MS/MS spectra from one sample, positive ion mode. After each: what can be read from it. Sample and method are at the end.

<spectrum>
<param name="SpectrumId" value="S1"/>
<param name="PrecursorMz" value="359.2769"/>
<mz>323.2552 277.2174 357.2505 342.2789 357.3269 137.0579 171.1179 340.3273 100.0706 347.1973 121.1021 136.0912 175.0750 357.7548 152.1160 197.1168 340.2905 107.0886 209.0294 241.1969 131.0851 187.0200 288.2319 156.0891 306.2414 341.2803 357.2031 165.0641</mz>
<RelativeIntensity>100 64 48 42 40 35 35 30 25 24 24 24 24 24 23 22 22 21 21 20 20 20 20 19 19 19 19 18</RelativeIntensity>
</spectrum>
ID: Tentative composition C20H39O5+. This scan alone may not settle the call. Some main peaks are unassigned, so the spectrum may be mixed. Elutes at 7.4 min.

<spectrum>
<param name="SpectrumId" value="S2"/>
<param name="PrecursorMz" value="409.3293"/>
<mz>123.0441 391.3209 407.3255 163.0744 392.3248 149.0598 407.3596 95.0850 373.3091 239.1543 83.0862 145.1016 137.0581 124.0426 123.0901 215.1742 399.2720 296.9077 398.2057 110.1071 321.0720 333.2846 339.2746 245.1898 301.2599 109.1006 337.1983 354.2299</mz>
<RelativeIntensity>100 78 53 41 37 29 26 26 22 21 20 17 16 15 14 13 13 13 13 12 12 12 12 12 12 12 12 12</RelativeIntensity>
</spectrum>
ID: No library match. No formula scored well. Mass differences fit H2O to 391.3209, 2 H2O to 373.3091. Fragments with one fitting formula: 145.1016 C11H13+, 109.1006 C8H13+, 95.0850 C7H11+, 83.0862 C6H11+. Elutes at 8.2 min.

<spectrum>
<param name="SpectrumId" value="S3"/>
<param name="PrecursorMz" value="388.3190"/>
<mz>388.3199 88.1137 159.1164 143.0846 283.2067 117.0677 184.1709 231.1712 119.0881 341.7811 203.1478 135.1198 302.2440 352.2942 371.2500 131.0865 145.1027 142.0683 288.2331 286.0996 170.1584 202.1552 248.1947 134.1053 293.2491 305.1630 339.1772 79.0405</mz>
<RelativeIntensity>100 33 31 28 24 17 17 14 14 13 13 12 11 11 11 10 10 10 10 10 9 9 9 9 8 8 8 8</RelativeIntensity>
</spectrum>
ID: Tentative composition C25H42NO2+. This scan alone may not settle the call. Elutes at 8.2 min.

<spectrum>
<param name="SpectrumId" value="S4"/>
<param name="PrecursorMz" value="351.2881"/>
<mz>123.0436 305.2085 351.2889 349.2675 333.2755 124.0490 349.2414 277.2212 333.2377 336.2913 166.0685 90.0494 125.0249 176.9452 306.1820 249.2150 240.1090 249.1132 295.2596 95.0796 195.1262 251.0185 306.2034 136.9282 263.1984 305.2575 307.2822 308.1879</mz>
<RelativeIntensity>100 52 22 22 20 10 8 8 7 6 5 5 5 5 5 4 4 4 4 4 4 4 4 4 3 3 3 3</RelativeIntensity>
<ion>"C7H7O2+" "" "C22H39O3+ precursor" "" "C22H37O2+" "" "" "" "" "" "" "" "" "" "" "" "" "" "C19H35O2+" "" "" "" "" "" "" "" "" ""</ion>
</spectrum>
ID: Tentative composition C22H39O3+. Confidence 0.58. Elutes at 8.4 min.

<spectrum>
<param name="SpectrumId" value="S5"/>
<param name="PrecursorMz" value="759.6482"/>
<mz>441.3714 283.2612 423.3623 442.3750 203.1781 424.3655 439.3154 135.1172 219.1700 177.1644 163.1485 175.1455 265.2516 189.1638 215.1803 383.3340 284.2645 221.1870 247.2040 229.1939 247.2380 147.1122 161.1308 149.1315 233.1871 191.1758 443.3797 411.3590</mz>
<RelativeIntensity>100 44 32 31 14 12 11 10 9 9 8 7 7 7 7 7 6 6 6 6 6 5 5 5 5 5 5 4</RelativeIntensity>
<ion>"C30H49O2+" "C18H35O2+" "" "" "C15H23+" "" "" "C10H15+" "" "C13H21+" "C12H19+" "" "C18H33O+" "C14H21+" "C16H23+" "" "" "" "C17H27O+" "C17H25+" "" "" "C12H17+" "C11H17+" "C16H25O+" "" "" "C29H47O+"</ion>
</spectrum>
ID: Tentative composition C48H87O6+. Confidence 0.58. Elutes at 8.6 min.

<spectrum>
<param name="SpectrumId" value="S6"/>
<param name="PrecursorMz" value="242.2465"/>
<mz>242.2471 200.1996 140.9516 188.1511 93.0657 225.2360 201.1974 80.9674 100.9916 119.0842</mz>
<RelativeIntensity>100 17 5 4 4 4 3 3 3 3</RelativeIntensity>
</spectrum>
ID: Tentative composition C15H32NO+. Elutes at 8.7 min.

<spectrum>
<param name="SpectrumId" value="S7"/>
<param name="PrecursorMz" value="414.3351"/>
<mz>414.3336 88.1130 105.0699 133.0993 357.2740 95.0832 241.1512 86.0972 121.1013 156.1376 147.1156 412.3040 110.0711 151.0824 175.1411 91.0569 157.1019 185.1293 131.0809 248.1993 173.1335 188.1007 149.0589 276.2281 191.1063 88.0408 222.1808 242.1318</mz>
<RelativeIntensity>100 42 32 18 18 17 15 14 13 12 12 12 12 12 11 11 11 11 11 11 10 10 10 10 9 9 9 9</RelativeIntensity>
<ion>"C27H44NO2+ precursor" "C5H14N+" "C8H9+" "C10H13+" "" "" "" "C5H12N+" "C9H13+" "C9H18NO+" "C11H15+" "" "" "" "" "" "C12H13+" "" "" "C16H26NO+" "" "" "C9H9O2+" "" "C12H15O2+" "" "" ""</ion>
</spectrum>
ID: Tentative composition C27H44NO2+. Confidence 0.87. Elutes at 8.7 min.

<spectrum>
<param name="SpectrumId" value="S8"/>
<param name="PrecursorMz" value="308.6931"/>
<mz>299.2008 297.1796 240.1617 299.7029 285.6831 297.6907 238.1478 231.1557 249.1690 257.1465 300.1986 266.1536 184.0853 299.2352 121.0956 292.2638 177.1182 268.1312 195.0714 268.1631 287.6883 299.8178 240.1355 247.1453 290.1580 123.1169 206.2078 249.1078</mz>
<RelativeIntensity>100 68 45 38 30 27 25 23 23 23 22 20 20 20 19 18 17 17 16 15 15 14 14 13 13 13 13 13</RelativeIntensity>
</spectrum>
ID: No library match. No formula scored well. Elutes at 8.8 min.

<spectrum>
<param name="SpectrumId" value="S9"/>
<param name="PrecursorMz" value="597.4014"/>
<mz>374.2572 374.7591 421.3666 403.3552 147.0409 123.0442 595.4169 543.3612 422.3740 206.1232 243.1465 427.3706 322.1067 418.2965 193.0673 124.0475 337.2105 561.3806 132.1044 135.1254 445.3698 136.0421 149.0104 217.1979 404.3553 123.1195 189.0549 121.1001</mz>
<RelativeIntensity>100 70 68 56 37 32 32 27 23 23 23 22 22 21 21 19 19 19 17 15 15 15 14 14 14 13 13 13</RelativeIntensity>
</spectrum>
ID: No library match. No formula scored well. Mass differences fit 2 H2O to 561.3806, C6H8O6 to 421.3666. Elutes at 9.1 min.

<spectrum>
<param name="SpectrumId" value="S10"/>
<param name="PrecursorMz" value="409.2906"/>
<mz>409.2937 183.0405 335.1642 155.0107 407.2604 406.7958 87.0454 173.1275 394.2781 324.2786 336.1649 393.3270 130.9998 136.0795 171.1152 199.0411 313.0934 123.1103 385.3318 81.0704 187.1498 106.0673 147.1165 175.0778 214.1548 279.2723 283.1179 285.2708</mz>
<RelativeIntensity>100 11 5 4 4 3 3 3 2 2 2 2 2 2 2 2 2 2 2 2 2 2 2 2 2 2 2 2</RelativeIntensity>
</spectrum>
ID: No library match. No formula scored well. Fragments with one fitting formula: 147.1165 C11H15+, 81.0704 C6H9+. Elutes at 9.2 min.

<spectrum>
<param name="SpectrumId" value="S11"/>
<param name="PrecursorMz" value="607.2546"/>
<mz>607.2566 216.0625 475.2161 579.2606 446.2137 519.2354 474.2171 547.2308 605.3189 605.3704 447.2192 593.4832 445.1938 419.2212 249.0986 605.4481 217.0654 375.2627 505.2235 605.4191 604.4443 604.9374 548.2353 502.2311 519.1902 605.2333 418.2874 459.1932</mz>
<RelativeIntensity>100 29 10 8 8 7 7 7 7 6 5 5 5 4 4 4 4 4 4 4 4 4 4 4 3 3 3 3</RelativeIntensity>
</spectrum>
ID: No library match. No formula scored well. Mass differences fit CO to 579.2606, C2H4O2 to 547.2308, C5H8O4 to 475.2161. Elutes at 9.3 min.

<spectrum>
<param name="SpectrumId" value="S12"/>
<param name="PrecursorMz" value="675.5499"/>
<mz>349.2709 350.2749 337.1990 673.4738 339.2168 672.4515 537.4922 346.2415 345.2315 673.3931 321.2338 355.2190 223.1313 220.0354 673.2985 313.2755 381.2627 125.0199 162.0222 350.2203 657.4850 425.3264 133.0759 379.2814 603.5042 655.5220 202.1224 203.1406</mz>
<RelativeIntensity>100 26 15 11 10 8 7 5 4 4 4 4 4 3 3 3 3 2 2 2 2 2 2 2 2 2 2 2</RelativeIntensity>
<ion>"" "" "" "" "C19H31O5+" "" "" "" "" "" "" "" "" "" "" "" "" "" "" "" "" "" "" "" "" "" "" ""</ion>
</spectrum>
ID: Tentative composition C40H76NaO6+. This ion alone may not settle the call. Confidence 0.88. Elutes at 10.0 min.

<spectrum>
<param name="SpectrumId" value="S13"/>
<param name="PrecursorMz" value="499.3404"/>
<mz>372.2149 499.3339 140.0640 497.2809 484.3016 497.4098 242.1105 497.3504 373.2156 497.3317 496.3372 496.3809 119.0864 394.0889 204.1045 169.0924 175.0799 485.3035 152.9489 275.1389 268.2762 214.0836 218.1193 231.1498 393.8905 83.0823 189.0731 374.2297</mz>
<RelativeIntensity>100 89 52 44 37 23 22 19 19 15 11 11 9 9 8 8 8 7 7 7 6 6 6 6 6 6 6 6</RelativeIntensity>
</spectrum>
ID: Tentative composition C24H52O8P+. This scan alone may not settle the call. Some main peaks are unassigned, so the spectrum may be mixed. Elutes at 10.0 min.

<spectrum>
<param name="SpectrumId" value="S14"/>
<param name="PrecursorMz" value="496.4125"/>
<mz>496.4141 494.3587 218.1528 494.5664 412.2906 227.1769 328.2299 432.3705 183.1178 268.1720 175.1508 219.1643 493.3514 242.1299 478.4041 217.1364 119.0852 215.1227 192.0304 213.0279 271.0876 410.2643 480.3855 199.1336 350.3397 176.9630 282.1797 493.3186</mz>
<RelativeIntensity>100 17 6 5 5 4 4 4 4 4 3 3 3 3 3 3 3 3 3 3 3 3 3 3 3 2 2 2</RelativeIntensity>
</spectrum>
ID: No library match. No formula scored well. Mass differences fit H2O to 478.4041. Fragments with one fitting formula: 119.0852 C9H11+. Elutes at 11.0 min.

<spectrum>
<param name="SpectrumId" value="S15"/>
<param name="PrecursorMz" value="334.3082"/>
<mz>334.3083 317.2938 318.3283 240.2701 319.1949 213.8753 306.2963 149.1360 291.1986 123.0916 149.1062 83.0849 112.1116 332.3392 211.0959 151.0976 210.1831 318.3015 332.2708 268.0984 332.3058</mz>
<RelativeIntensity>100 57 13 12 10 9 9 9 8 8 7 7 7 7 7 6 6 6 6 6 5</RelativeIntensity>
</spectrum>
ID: Tentative composition C20H41NNaO+. This ion alone may not settle the call. Elutes at 11.3 min.

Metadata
Source: Mus musculus
Mass spectrometer: maXis
This injection: time: 2 months; extract: ethanol-water (9:1); antibiotics: none; treatment: normal chow diet; material: feces; method: reverse phase C18, ESI positive, maXis Impact HD; strain: C57Bl/6
Study: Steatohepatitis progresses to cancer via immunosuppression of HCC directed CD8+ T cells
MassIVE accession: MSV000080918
